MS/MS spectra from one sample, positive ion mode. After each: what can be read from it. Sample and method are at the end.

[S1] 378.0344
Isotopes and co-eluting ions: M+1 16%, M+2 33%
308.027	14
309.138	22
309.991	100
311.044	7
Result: Likely inorganic or metal-containing ion. This scan alone may not settle the call. Estimated probability 0.78. Retention time: 4.8 min. Energy setting: 35.

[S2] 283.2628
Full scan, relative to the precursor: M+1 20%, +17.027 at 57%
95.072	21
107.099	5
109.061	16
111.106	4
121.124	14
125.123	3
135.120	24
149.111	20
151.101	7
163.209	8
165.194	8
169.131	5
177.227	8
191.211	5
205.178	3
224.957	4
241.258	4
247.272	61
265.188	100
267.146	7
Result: Best ion formula, uncertain: C18H35O2+. This spectrum alone may not be enough to confirm it. Much of the strong signal is not assigned to this ion. Retention time: 4.9 min. Energy setting: 35.

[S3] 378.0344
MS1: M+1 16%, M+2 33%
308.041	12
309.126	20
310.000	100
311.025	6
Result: Likely inorganic or metal-containing ion. This scan alone may not settle the call. Estimated probability 0.78. Retention time: 4.9 min. Energy setting: 35.

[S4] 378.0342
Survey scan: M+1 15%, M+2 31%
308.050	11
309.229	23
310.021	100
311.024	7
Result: Likely inorganic or metal-containing ion. This scan alone may not settle the call. Estimated probability 0.78. Retention time: 4.9 min. Energy setting: 35.

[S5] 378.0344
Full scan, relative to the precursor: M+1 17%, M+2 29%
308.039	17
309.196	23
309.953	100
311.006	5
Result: Likely inorganic or metal-containing ion. This scan alone may not settle the call. Estimated probability 0.78. Retention time: 4.9 min. Energy setting: 35.

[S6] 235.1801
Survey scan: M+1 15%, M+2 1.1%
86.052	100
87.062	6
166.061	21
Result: Best ion formula, uncertain: C14H23N2O+. Much of the strong signal is not assigned to this ion. Retention time: 5.0 min. Energy setting: 35.

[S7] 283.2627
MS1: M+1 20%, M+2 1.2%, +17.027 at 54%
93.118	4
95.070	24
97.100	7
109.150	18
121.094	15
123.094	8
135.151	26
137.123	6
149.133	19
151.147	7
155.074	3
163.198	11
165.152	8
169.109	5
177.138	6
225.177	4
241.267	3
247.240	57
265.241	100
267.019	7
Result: Best ion formula, uncertain: C18H35O2+. This spectrum alone may not be enough to confirm it. Much of the strong signal is not assigned to this ion. Retention time: 5.0 min. Energy setting: 35.

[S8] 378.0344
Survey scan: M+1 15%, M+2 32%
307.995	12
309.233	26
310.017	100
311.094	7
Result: Likely inorganic or metal-containing ion. This scan alone may not settle the call. Estimated probability 0.78. Retention time: 5.0 min. Energy setting: 35.

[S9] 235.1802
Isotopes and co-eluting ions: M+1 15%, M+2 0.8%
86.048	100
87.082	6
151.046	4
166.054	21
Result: Best ion formula, uncertain: C14H23N2O+. Estimated probability 0.63. Retention time: 5.0 min. Energy setting: 35.
Peaks:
87.082 C5H11O+

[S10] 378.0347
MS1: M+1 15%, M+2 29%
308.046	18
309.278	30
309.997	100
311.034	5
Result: Likely inorganic or metal-containing ion. This scan alone may not settle the call. Estimated probability 0.78. Retention time: 5.0 min. Energy setting: 35.

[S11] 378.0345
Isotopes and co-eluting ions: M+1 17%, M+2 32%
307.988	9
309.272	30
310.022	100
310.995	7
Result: Likely inorganic or metal-containing ion. This scan alone may not settle the call. Estimated probability 0.78. Retention time: 5.0 min. Energy setting: 35.

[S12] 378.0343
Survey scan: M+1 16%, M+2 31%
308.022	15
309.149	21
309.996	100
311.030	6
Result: Likely inorganic or metal-containing ion. This scan alone may not settle the call. Estimated probability 0.78. Retention time: 5.1 min. Energy setting: 35.

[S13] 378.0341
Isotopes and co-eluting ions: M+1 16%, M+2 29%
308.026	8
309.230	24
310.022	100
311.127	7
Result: Likely inorganic or metal-containing ion. This scan alone may not settle the call. Estimated probability 0.78. Retention time: 5.1 min. Energy setting: 35.

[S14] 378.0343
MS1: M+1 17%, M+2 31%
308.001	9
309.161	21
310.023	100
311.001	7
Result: Likely inorganic or metal-containing ion. This scan alone may not settle the call. Estimated probability 0.78. Retention time: 5.1 min. Energy setting: 35.

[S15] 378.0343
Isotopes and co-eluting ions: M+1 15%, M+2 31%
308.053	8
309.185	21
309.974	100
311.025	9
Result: Likely inorganic or metal-containing ion. This scan alone may not settle the call. Estimated probability 0.78. Retention time: 5.2 min. Energy setting: 35.

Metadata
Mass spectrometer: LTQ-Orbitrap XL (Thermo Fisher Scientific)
Sample metadata: blank or medium control
Study: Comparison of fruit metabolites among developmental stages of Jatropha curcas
